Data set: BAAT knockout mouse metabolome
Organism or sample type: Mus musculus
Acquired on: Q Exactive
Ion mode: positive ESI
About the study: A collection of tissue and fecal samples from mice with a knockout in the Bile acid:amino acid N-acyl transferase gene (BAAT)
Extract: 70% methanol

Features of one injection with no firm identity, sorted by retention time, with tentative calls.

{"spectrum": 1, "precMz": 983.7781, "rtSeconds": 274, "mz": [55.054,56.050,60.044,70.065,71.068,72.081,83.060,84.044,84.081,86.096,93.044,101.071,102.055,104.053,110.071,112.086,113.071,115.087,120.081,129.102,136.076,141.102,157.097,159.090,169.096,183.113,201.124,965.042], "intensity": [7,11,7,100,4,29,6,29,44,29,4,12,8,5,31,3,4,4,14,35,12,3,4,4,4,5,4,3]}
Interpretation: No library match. No formula scored well. Small ions: 136.076 C8H10NO+, 110.071 C5H8N3+, 102.055 C4H8NO2+, 101.071 C4H9N2O+, 86.096 C5H12N+, 84.081 C5H10N+, 84.044 C4H6NO+, 83.060 C4H7N2+, 72.081 C4H10N+, 70.065 C4H8N+, 60.044 C2H6NO+, 56.050 C3H6N+, 55.054 C4H7+. Often a marker: 110.071 (histidine immonium), 86.096 (leucine or isoleucine immonium), 84.081 (lysine or pipecolate immonium); isomers are possible.

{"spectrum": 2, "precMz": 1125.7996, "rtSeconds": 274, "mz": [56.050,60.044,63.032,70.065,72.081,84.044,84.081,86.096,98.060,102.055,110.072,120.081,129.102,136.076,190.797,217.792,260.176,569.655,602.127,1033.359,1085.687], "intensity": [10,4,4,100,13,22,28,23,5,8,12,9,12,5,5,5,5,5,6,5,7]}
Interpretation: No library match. No formula scored well. Small ions: 136.076 C8H10NO+, 102.055 C4H8NO2+, 98.060 C5H8NO+, 86.096 C5H12N+, 84.081 C5H10N+, 84.044 C4H6NO+, 72.081 C4H10N+, 70.065 C4H8N+, 56.050 C3H6N+. Often a marker: 86.096 (leucine or isoleucine immonium), 84.081 (lysine or pipecolate immonium), 84.044 (glutamate or glutamine fragment); isomers are possible.

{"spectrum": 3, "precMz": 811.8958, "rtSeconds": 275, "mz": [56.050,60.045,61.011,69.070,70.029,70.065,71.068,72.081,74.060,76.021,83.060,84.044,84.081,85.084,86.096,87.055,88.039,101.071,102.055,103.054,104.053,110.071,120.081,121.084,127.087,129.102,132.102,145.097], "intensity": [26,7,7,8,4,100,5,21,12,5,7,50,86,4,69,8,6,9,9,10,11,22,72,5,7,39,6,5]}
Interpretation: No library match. No formula scored well. Small ions: 132.102 C6H14NO2+, 127.087 C6H11N2O+, 110.071 C5H8N3+, 103.054 C8H7+, 102.055 C4H8NO2+, 101.071 C4H9N2O+, 88.039 C3H6NO2+, 87.055 C3H7N2O+, 86.096 C5H12N+, 84.081 C5H10N+, 84.044 C4H6NO+, 83.060 C4H7N2+, 74.060 C3H8NO+, 72.081 C4H10N+, 70.065 C4H8N+, 69.070 C5H9+, 60.045 C2H6NO+, 56.050 C3H6N+. Often a marker: 110.071 (histidine immonium), 84.081 (lysine or pipecolate immonium), 84.044 (glutamate or glutamine fragment); isomers are possible.

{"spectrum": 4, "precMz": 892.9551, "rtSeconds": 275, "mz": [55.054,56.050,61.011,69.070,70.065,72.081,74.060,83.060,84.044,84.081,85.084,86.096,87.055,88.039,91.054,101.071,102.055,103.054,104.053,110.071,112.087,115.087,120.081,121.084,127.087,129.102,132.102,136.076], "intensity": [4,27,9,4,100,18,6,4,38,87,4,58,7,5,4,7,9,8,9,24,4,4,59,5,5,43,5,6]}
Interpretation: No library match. No formula scored well. Small ions: 136.076 C8H10NO+, 127.087 C6H11N2O+, 110.071 C5H8N3+, 103.054 C8H7+, 102.055 C4H8NO2+, 101.071 C4H9N2O+, 88.039 C3H6NO2+, 87.055 C3H7N2O+, 86.096 C5H12N+, 84.081 C5H10N+, 84.044 C4H6NO+, 74.060 C3H8NO+, 72.081 C4H10N+, 70.065 C4H8N+, 56.050 C3H6N+. Often a marker: 110.071 (histidine immonium), 86.096 (leucine or isoleucine immonium), 84.081 (lysine or pipecolate immonium); isomers are possible.

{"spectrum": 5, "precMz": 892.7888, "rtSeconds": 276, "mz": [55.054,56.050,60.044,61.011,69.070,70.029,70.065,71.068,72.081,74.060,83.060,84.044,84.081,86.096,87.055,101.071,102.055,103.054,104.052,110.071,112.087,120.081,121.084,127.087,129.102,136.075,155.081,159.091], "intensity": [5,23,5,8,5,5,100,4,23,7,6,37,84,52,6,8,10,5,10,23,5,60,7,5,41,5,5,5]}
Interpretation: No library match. No formula scored well. Small ions: 159.091 C10H11N2+, 136.075 C8H10NO+, 110.071 C5H8N3+, 103.054 C8H7+, 102.055 C4H8NO2+, 101.071 C4H9N2O+, 87.055 C3H7N2O+, 86.096 C5H12N+, 84.081 C5H10N+, 84.044 C4H6NO+, 83.060 C4H7N2+, 74.060 C3H8NO+, 72.081 C4H10N+, 70.065 C4H8N+, 69.070 C5H9+, 60.044 C2H6NO+, 56.050 C3H6N+. Often a marker: 110.071 (histidine immonium), 86.096 (leucine or isoleucine immonium), 84.081 (lysine or pipecolate immonium); isomers are possible.

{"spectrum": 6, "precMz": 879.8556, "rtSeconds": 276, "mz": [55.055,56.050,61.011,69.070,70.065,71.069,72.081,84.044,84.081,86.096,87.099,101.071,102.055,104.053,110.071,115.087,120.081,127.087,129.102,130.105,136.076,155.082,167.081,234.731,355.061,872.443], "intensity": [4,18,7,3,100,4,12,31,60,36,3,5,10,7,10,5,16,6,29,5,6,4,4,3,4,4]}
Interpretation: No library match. No formula scored well. Small ions: 127.087 C6H11N2O+, 110.071 C5H8N3+, 102.055 C4H8NO2+, 86.096 C5H12N+, 84.081 C5H10N+, 84.044 C4H6NO+, 72.081 C4H10N+, 70.065 C4H8N+, 56.050 C3H6N+. Often a marker: 86.096 (leucine or isoleucine immonium), 84.081 (lysine or pipecolate immonium), 84.044 (glutamate or glutamine fragment); isomers are possible.

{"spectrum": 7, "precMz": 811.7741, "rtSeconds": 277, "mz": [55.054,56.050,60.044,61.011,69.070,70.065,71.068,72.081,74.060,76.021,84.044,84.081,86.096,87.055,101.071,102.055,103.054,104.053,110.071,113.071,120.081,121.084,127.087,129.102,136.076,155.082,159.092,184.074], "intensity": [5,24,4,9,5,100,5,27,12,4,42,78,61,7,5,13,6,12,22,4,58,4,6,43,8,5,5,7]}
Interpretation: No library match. No formula scored well. Small ions: 159.092 C10H11N2+, 155.082 C7H11N2O2+, 136.076 C8H10NO+, 127.087 C6H11N2O+, 110.071 C5H8N3+, 103.054 C8H7+, 102.055 C4H8NO2+, 87.055 C3H7N2O+, 86.096 C5H12N+, 84.081 C5H10N+, 84.044 C4H6NO+, 74.060 C3H8NO+, 72.081 C4H10N+, 70.065 C4H8N+, 69.070 C5H9+, 56.050 C3H6N+, 55.054 C4H7+. Often a marker: 110.071 (histidine immonium), 84.081 (lysine or pipecolate immonium), 84.044 (glutamate or glutamine fragment); isomers are possible.

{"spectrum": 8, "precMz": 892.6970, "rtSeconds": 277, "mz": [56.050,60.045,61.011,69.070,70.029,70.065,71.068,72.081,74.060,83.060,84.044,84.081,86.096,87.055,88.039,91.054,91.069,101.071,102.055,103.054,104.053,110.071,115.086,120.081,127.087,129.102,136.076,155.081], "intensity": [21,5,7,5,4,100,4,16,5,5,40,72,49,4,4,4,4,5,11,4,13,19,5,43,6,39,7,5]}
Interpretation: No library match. No formula scored well. Small ions: 136.076 C8H10NO+, 127.087 C6H11N2O+, 115.086 C5H11N2O+, 110.071 C5H8N3+, 102.055 C4H8NO2+, 101.071 C4H9N2O+, 86.096 C5H12N+, 84.081 C5H10N+, 84.044 C4H6NO+, 74.060 C3H8NO+, 72.081 C4H10N+, 70.065 C4H8N+, 56.050 C3H6N+. Often a marker: 110.071 (histidine immonium), 86.096 (leucine or isoleucine immonium), 84.081 (lysine or pipecolate immonium); isomers are possible.
